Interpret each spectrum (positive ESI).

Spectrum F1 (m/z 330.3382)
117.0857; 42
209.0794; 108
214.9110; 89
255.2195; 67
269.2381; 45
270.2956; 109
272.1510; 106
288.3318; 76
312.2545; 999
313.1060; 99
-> Ion formula probably C20H44NO2+. Much of the strong signal is not assigned to this ion. Retention 1658 s.

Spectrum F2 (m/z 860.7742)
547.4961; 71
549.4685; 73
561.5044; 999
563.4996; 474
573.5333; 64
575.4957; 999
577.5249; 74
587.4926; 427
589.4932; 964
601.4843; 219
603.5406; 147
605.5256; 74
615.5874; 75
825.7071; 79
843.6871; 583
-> Ion formula probably C54H102NO6+. Retention 1659 s.

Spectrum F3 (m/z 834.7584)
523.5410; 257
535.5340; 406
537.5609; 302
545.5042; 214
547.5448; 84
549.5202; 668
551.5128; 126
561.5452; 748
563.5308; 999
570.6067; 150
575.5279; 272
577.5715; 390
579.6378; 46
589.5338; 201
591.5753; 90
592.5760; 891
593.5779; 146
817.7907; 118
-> Ion formula probably C52H100NO6+. Retention 1664 s.

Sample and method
Species: Homo sapiens
MS platform: LTQ Orbitrap Velos
Treatment: GFP plasmid
Strain: HEK293T
Material: cells
Time: 48 h
Project: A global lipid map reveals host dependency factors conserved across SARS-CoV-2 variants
